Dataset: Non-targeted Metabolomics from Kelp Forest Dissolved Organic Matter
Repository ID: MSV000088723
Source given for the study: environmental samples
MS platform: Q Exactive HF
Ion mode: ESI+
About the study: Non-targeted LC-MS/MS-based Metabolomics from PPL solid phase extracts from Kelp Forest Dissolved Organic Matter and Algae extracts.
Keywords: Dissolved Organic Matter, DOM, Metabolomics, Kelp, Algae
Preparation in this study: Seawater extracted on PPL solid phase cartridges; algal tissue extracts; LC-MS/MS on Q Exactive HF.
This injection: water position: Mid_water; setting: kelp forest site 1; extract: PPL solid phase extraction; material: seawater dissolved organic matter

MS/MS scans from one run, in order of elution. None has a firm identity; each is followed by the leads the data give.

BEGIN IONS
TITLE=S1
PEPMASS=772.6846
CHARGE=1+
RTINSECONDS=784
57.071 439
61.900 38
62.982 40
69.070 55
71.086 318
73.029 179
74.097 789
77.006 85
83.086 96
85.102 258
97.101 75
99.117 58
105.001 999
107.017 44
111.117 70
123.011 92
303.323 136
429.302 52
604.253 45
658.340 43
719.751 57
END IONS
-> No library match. No formula scored well. Small ions: 111.117 C8H15+, 99.117 C7H15+, 97.101 C7H13+, 85.102 C6H13+, 83.086 C6H11+, 74.097 C4H12N+, 73.029 C3H5O2+, 71.086 C5H11+, 69.070 C5H9+, 57.071 C4H9+.

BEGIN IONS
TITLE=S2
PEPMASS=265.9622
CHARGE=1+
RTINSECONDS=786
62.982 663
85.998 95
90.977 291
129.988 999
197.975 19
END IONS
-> Reads as inorganic or metal-containing ion. Estimated probability 0.80.

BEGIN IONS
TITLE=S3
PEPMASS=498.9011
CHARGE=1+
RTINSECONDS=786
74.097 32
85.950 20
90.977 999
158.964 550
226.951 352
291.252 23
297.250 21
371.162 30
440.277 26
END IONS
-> Probably not a sample metabolite as such: salt cluster ion, C7H3O10F6Na6+. Estimated probability 0.96.

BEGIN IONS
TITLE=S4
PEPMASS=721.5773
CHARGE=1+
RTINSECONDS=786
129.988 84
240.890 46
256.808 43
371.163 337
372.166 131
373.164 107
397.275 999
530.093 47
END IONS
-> Best ion formula, uncertain: C42H82NaO5S+. This ion alone may not settle the call. Estimated probability 0.71.
Peak assignments: m/z 397.275 C21H42NaO3S+

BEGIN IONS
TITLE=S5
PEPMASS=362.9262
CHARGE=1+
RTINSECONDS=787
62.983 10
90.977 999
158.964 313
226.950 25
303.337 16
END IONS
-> Probably not a sample metabolite as such: salt cluster ion, C5H5O10Na6+. Estimated probability 0.94.

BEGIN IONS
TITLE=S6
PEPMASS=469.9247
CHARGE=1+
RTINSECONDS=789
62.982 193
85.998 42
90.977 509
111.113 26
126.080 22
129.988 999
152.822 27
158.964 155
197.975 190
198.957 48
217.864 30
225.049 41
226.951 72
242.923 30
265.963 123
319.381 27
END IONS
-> Reads as inorganic or metal-containing ion. Estimated probability 0.80.

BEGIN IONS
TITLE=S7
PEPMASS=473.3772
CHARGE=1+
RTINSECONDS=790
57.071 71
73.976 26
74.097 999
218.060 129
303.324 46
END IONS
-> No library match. Tentative formulas, best first: C26H53N2O3S+, score 0.20. Small ions: 74.097 C4H12N+.

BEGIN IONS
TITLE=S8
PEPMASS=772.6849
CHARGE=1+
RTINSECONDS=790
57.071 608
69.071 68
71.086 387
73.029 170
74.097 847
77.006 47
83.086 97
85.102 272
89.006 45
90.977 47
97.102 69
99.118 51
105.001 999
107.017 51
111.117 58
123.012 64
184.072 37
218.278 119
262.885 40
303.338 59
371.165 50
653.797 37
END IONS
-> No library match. No formula scored well. Small ions: 111.117 C8H15+, 99.118 C7H15+, 97.102 C7H13+, 85.102 C6H13+, 83.086 C6H11+, 74.097 C4H12N+, 71.086 C5H11+, 69.071 C5H9+, 57.071 C4H9+.

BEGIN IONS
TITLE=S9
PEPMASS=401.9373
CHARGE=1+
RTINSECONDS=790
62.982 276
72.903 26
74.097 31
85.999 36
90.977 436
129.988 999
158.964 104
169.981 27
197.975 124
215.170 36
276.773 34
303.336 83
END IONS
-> Reads as inorganic or metal-containing ion. Estimated probability 0.80.

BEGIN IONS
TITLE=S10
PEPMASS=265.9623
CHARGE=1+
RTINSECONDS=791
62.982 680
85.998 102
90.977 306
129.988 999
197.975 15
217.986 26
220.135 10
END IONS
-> Reads as inorganic or metal-containing ion. Estimated probability 0.80.

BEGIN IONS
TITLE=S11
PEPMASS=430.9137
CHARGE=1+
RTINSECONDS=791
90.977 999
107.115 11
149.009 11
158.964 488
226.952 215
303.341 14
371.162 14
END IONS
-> Probably not a sample metabolite as such: salt cluster ion, C6H6O12Na7+. Estimated probability 0.84.

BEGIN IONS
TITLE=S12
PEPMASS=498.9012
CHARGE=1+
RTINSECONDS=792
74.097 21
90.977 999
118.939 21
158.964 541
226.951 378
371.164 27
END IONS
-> Probably not a sample metabolite as such: salt cluster ion, C7H3O10F6Na6+. Estimated probability 0.96.

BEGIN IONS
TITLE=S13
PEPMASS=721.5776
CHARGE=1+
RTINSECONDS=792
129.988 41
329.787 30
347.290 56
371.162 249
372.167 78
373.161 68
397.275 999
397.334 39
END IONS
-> Best ion formula, uncertain: C42H82NaO5S+. This ion alone may not settle the call. Estimated probability 0.71.
Peak assignments: m/z 397.275 C21H42NaO3S+

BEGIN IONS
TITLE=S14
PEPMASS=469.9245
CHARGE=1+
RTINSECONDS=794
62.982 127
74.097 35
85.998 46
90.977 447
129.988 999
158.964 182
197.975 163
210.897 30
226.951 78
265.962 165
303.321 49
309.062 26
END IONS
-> Reads as inorganic or metal-containing ion. Estimated probability 0.80.

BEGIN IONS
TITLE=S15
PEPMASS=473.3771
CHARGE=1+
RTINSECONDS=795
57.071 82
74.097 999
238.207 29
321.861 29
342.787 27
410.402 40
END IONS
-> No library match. Tentative formulas, best first: C26H53N2O3S+, score 0.25. Small ions: 74.097 C4H12N+, 57.071 C4H9+.

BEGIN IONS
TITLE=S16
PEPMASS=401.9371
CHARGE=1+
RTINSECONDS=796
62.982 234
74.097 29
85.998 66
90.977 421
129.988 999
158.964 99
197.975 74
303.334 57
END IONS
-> Reads as inorganic or metal-containing ion. Estimated probability 0.80.

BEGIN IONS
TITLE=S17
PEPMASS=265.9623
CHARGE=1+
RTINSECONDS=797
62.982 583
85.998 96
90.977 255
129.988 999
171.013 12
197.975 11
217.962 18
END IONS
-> Reads as inorganic or metal-containing ion. Estimated probability 0.80.

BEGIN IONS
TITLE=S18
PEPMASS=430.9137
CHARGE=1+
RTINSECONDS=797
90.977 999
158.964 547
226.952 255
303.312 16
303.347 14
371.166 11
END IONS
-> Probably not a sample metabolite as such: salt cluster ion, C6H6O12Na7+. Estimated probability 0.84.

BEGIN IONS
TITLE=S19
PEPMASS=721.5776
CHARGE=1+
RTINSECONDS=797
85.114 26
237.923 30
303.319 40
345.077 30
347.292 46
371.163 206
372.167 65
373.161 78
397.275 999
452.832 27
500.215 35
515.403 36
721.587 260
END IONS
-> Best ion formula, uncertain: C42H82NaO5S+. This ion alone may not settle the call. Estimated probability 0.70.
Peak assignments: m/z 721.587 C42H82NaO5S+ precursor; m/z 397.275 C21H42NaO3S+; m/z 347.292 C21H40NaO2+

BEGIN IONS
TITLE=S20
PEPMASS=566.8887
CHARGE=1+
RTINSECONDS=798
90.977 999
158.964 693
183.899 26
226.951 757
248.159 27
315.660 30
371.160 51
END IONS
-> Reads as inorganic or metal-containing ion. Estimated probability 0.80.

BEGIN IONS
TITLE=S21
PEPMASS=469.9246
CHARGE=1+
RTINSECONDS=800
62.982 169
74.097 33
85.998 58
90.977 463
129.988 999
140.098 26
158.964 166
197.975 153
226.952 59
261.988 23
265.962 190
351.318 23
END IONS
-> Reads as inorganic or metal-containing ion. Estimated probability 0.80.

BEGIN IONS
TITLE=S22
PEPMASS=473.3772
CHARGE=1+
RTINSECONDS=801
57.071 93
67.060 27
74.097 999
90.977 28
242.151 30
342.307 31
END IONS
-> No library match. Tentative formulas, best first: C26H53N2O3S+, score 0.12. Small ions: 74.097 C4H12N+.
